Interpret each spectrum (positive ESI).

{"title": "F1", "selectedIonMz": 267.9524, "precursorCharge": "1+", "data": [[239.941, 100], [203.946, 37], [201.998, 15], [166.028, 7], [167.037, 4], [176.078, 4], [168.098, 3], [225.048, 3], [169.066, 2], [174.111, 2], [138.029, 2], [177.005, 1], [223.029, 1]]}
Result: Likely inorganic or metal-containing ion. A better scan would help confirm this. Observed at 240 s. CE 35.

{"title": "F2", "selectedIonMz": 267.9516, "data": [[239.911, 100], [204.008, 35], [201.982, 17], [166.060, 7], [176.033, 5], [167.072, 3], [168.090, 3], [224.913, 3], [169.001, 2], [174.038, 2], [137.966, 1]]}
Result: Likely inorganic or metal-containing ion. A better scan would help confirm this. Observed at 242 s. CE 35.

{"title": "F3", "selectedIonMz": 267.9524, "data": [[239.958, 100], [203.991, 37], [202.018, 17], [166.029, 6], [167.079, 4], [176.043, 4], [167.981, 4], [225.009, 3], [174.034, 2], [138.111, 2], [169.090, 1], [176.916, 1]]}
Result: Likely inorganic or metal-containing ion. A better scan would help confirm this. Observed at 239 s. CE 35.

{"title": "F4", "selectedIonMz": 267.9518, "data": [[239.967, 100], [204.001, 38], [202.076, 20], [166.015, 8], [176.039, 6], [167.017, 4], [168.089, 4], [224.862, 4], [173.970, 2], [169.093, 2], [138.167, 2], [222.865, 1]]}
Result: Likely inorganic or metal-containing ion. A better scan would help confirm this. Observed at 244 s. CE 35.

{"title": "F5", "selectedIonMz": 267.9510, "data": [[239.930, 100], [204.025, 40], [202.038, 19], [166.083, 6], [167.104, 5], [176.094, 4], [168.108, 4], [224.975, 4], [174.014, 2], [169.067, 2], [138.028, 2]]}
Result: Likely inorganic or metal-containing ion. A better scan would help confirm this. Observed at 237 s. CE 35.

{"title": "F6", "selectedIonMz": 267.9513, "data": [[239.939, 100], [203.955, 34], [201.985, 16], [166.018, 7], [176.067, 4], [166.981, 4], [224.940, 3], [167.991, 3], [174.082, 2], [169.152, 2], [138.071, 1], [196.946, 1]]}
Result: Likely inorganic or metal-containing ion. A better scan would help confirm this. Observed at 247 s. CE 35.

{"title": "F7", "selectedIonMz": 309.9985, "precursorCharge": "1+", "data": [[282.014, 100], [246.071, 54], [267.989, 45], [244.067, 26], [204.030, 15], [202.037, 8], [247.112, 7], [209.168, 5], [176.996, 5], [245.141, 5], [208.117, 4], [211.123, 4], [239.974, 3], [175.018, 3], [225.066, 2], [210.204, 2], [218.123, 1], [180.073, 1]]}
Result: Likely inorganic or metal-containing ion. A better scan would help confirm this. Observed at 235 s. CE 35.

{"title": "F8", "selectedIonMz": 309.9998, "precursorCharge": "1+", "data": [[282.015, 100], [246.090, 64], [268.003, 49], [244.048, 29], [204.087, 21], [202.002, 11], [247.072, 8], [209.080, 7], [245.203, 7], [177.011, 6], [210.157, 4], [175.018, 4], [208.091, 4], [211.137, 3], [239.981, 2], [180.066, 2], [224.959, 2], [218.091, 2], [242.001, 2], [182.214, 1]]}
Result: Likely inorganic or metal-containing ion. A better scan would help confirm this. Observed at 240 s. CE 35.

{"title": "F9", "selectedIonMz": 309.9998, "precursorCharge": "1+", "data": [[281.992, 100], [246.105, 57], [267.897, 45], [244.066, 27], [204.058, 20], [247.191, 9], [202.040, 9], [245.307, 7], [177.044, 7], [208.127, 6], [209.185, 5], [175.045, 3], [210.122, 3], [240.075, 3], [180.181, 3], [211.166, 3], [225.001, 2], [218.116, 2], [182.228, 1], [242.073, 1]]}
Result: Likely inorganic or metal-containing ion. A better scan would help confirm this. Observed at 238 s. CE 35.

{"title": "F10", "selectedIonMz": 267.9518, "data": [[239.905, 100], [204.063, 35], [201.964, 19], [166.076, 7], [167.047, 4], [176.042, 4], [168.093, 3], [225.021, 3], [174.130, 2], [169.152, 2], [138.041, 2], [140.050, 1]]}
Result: Likely inorganic or metal-containing ion. A better scan would help confirm this. Observed at 245 s. CE 35.

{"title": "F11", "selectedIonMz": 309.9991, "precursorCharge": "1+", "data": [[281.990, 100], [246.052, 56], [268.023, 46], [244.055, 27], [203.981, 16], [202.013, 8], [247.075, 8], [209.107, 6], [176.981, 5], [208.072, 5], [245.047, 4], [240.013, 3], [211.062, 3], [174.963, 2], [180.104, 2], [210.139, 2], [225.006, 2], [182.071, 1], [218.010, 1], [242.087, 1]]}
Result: Likely inorganic or metal-containing ion. A better scan would help confirm this. Observed at 243 s. CE 35.

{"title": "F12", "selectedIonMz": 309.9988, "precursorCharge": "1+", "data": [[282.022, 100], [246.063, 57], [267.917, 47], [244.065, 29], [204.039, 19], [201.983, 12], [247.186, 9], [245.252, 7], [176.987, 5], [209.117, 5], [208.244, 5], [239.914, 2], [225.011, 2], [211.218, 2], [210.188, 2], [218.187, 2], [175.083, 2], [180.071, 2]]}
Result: Likely inorganic or metal-containing ion. A better scan would help confirm this. Observed at 241 s. CE 35.

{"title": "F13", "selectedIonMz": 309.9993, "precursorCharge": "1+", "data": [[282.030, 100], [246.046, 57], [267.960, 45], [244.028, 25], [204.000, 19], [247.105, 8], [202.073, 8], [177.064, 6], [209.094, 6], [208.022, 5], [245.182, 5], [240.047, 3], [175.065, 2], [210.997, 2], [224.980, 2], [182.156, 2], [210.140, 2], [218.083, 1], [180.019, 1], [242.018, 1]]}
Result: Likely inorganic or metal-containing ion. A better scan would help confirm this. Observed at 245 s. CE 35.

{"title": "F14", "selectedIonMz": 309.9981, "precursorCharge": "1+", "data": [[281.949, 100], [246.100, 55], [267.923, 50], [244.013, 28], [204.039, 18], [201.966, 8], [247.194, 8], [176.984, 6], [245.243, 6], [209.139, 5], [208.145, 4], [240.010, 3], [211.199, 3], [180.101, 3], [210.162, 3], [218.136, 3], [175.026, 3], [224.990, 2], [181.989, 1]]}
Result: Likely inorganic or metal-containing ion. A better scan would help confirm this. Observed at 236 s. CE 35.

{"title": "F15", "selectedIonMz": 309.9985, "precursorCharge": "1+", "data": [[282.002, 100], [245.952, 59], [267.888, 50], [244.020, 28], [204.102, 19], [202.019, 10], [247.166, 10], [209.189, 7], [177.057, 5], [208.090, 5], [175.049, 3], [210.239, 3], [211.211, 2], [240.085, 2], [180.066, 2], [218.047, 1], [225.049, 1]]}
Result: Likely inorganic or metal-containing ion. A better scan would help confirm this. Observed at 246 s. CE 35.

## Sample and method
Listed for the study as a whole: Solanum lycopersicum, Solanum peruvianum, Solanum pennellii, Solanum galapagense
Instrument: LTQ-FT (Thermo Fisher Scientific)
Run details: cultivar: LA1589; tissue: fruit; organism: Solanum pimpinellifolium
Study: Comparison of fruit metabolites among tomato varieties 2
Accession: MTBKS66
